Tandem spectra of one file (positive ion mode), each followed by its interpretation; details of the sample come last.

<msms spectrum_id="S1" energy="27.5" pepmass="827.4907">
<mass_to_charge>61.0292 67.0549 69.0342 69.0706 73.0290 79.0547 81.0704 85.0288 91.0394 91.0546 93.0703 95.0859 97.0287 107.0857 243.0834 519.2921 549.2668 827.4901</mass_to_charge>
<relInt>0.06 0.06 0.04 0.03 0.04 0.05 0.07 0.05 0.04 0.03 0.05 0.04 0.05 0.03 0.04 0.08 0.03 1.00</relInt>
<ann>"C2H5O2+" "C5H7+" "C4H5O+" "C5H9+" "C3H5O2+" "C6H7+" "C6H9+" "C4H5O2+" "C3H7O3+" "C7H7+" "C7H9+" "C7H11+" "C5H5O2+" "C8H11+" "C9H16NaO6+" "C27H44NaO8+" "C27H42NaO10+" "precursor"</ann>
</msms>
C45H72NaO12+; most likely C45H72O12 as [M+Na]+. No structure assigned. (p = 0.78).

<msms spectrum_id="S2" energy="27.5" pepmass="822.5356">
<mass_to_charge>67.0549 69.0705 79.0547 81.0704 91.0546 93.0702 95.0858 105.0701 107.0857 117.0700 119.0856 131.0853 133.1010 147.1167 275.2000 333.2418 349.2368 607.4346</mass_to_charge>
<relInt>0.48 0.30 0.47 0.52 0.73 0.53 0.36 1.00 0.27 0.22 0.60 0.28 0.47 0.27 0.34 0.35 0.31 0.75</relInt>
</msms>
Fragments with one fitting formula: 147.1167 C11H15+, 133.1010 C10H13+, 131.0853 C10H11+, 119.0856 C9H11+, 117.0700 C9H9+, 107.0857 C8H11+, 105.0701 C8H9+, 95.0858 C7H11+, 93.0702 C7H9+, 91.0546 C7H7+, 81.0704 C6H9+, 79.0547 C6H7+, 69.0705 C5H9+, 67.0549 C5H7+. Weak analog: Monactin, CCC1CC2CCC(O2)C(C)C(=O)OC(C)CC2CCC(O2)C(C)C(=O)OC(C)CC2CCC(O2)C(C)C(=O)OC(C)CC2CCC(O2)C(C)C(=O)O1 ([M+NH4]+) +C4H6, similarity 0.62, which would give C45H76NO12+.

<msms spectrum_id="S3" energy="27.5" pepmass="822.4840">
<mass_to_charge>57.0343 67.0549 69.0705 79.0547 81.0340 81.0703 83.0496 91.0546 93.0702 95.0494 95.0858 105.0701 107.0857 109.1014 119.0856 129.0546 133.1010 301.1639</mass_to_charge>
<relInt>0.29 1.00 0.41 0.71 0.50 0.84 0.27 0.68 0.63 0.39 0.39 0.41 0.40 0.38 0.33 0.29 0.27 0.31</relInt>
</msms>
Fragments with one fitting formula: 133.1010 C10H13+, 129.0546 C6H9O3+, 119.0856 C9H11+, 109.1014 C8H13+, 107.0857 C8H11+, 105.0701 C8H9+, 95.0858 C7H11+, 95.0494 C6H7O+, 93.0702 C7H9+, 91.0546 C7H7+, 83.0496 C5H7O+, 81.0703 C6H9+, 81.0340 C5H5O+, 79.0547 C6H7+, 69.0705 C5H9+, 67.0549 C5H7+, 57.0343 C3H5O+.

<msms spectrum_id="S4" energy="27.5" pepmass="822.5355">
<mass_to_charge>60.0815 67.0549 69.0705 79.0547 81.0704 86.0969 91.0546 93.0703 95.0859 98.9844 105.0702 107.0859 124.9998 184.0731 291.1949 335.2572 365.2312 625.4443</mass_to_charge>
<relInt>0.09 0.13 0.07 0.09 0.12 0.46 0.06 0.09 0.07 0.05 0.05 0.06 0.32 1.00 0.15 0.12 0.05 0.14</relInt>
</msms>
Fragments with one fitting formula: 107.0859 C8H11+, 95.0859 C7H11+, 93.0703 C7H9+, 91.0546 C7H7+, 86.0969 C5H12N+, 81.0704 C6H9+, 79.0547 C6H7+, 69.0705 C5H9+, 67.0549 C5H7+, 60.0815 C3H10N+.

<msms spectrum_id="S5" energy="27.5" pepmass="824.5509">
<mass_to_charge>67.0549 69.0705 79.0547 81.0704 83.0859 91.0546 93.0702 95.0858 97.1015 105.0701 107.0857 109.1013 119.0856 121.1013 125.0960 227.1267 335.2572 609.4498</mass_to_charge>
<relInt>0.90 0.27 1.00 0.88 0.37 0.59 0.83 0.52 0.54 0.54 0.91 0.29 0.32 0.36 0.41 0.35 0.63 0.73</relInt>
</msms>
Fragments with one fitting formula: 121.1013 C9H13+, 119.0856 C9H11+, 109.1013 C8H13+, 107.0857 C8H11+, 105.0701 C8H9+, 97.1015 C7H13+, 95.0858 C7H11+, 93.0702 C7H9+, 91.0546 C7H7+, 83.0859 C6H11+, 81.0704 C6H9+, 79.0547 C6H7+, 69.0705 C5H9+, 67.0549 C5H7+. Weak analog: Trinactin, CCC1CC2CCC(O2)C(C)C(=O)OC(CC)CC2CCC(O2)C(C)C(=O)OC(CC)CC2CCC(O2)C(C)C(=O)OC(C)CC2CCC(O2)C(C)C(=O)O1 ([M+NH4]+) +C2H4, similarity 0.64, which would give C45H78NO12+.

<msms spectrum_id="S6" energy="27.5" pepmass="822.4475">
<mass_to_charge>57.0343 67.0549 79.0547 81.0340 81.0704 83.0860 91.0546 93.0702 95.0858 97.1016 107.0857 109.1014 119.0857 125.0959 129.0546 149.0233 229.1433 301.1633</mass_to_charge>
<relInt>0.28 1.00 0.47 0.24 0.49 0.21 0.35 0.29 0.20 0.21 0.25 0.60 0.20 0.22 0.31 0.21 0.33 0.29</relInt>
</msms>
Fragments with one fitting formula: 129.0546 C6H9O3+, 119.0857 C9H11+, 109.1014 C8H13+, 107.0857 C8H11+, 97.1016 C7H13+, 95.0858 C7H11+, 93.0702 C7H9+, 91.0546 C7H7+, 83.0860 C6H11+, 81.0704 C6H9+, 81.0340 C5H5O+, 79.0547 C6H7+, 67.0549 C5H7+.

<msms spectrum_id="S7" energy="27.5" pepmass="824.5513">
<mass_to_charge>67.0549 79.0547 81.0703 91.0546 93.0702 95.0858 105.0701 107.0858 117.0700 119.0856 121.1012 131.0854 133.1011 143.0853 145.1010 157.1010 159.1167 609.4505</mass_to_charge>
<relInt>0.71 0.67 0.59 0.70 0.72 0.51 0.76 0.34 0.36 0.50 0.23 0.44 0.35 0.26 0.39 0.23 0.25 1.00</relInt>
<ann>"C5H7+" "C6H7+" "C6H9+" "C7H7+" "C7H9+" "C7H11+" "C8H9+" "C8H11+" "C9H9+" "C9H11+" "C9H13+" "C10H11+" "C10H13+" "C11H11+" "C11H13+" "C12H13+" "C12H15+" ""</ann>
</msms>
Tentative composition C45H78NO12+. (p = 0.51).

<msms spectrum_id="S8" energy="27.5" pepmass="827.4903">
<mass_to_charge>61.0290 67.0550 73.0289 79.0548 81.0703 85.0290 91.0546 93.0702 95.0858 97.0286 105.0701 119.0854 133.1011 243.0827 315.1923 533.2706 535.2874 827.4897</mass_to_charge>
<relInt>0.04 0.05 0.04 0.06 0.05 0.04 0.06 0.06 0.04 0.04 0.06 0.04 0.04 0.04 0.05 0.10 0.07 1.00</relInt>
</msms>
Fragments with one fitting formula: 133.1011 C10H13+, 119.0854 C9H11+, 105.0701 C8H9+, 97.0286 C5H5O2+, 95.0858 C7H11+, 93.0702 C7H9+, 91.0546 C7H7+, 85.0290 C4H5O2+, 81.0703 C6H9+, 79.0548 C6H7+, 73.0289 C3H5O2+, 67.0550 C5H7+, 61.0290 C2H5O2+.

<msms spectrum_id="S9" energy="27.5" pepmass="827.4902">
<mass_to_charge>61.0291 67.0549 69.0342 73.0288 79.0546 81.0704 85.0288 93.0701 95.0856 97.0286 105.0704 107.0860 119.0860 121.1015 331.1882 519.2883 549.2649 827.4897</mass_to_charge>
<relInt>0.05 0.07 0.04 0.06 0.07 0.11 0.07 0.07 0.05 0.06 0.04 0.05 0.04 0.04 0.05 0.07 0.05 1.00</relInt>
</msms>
Fragments with one fitting formula: 121.1015 C9H13+, 119.0860 C9H11+, 107.0860 C8H11+, 105.0704 C8H9+, 97.0286 C5H5O2+, 95.0856 C7H11+, 93.0701 C7H9+, 85.0288 C4H5O2+, 81.0704 C6H9+, 79.0546 C6H7+, 73.0288 C3H5O2+, 69.0342 C4H5O+, 67.0549 C5H7+, 61.0291 C2H5O2+.

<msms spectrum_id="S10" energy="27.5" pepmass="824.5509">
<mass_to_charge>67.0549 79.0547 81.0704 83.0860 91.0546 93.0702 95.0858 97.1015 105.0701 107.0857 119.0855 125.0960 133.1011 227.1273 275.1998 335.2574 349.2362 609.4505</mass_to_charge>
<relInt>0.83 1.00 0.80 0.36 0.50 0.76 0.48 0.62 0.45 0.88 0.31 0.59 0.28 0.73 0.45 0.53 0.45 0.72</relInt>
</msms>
Fragments with one fitting formula: 133.1011 C10H13+, 125.0960 C8H13O+, 119.0855 C9H11+, 107.0857 C8H11+, 105.0701 C8H9+, 97.1015 C7H13+, 95.0858 C7H11+, 93.0702 C7H9+, 91.0546 C7H7+, 83.0860 C6H11+, 81.0704 C6H9+, 79.0547 C6H7+, 67.0549 C5H7+. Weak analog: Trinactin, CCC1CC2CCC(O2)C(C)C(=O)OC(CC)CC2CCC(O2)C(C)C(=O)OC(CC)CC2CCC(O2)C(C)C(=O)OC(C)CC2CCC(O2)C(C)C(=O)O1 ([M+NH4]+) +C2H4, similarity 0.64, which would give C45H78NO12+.

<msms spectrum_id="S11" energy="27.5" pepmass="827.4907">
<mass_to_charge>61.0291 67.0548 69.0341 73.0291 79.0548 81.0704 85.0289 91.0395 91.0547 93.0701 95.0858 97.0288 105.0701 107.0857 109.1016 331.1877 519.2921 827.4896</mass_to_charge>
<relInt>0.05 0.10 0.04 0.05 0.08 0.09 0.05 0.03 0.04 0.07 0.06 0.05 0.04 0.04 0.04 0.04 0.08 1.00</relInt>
<ann>"C2H5O2+" "C5H7+" "C4H5O+" "C3H5O2+" "C6H7+" "C6H9+" "C4H5O2+" "C3H7O3+" "C7H7+" "C7H9+" "C7H11+" "C5H5O2+" "C8H9+" "C8H11+" "C8H13+" "C18H28NaO4+" "C27H44NaO8+" "precursor"</ann>
</msms>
C45H72NaO12+; most likely C45H72O12 as [M+Na]+. No structure assigned. (p = 0.78).

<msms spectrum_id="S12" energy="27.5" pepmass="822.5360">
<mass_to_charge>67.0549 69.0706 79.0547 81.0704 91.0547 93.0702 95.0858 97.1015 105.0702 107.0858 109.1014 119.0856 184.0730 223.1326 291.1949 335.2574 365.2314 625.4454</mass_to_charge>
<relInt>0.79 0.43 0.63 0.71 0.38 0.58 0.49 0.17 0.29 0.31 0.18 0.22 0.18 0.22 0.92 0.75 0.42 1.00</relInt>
<ann>"C5H7+" "C5H9+" "C6H7+" "C6H9+" "C7H7+" "C7H9+" "C7H11+" "C7H13+" "C8H9+" "C8H11+" "C8H13+" "C9H11+" "C9H12O4+•" "C13H19O3+" "C18H27O3+" "C21H35O3+" "C21H33O5+" "C39H61O6+"</ann>
</msms>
C45H76NO12+; most likely C45H72O12 as [M+NH4]+. No structure assigned. (p = 0.74).

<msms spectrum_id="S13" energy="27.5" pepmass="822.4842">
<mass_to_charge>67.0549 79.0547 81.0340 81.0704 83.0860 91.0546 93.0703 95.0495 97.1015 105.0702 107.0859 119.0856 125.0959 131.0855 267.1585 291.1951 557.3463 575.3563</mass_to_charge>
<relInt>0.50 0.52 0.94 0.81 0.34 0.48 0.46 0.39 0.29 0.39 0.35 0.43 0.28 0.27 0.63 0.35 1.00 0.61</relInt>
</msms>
Fragments with one fitting formula: 131.0855 C10H11+, 119.0856 C9H11+, 107.0859 C8H11+, 105.0702 C8H9+, 97.1015 C7H13+, 95.0495 C6H7O+, 93.0703 C7H9+, 91.0546 C7H7+, 83.0860 C6H11+, 81.0704 C6H9+, 81.0340 C5H5O+, 79.0547 C6H7+, 67.0549 C5H7+.

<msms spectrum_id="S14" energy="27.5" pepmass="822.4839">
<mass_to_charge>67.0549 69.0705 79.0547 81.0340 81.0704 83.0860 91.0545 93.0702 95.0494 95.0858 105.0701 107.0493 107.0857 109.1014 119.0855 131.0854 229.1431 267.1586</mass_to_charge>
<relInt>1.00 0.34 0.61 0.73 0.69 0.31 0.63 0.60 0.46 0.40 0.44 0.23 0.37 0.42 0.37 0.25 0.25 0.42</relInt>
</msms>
Fragments with one fitting formula: 131.0854 C10H11+, 119.0855 C9H11+, 109.1014 C8H13+, 107.0857 C8H11+, 107.0493 C7H7O+, 105.0701 C8H9+, 95.0858 C7H11+, 95.0494 C6H7O+, 93.0702 C7H9+, 91.0545 C7H7+, 83.0860 C6H11+, 81.0704 C6H9+, 81.0340 C5H5O+, 79.0547 C6H7+, 69.0705 C5H9+, 67.0549 C5H7+.

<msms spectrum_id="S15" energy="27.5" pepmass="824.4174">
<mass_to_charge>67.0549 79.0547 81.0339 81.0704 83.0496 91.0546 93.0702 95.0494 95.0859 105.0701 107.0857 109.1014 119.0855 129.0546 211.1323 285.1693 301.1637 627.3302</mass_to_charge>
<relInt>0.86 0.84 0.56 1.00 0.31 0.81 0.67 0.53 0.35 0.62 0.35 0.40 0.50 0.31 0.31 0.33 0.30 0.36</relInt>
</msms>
Fragments with one fitting formula: 129.0546 C6H9O3+, 119.0855 C9H11+, 109.1014 C8H13+, 107.0857 C8H11+, 105.0701 C8H9+, 95.0859 C7H11+, 95.0494 C6H7O+, 93.0702 C7H9+, 91.0546 C7H7+, 83.0496 C5H7O+, 81.0704 C6H9+, 81.0339 C5H5O+, 79.0547 C6H7+, 67.0549 C5H7+.

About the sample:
Source given for the study: Cercis glabra
Mass spectrometer: Q Exactive
Data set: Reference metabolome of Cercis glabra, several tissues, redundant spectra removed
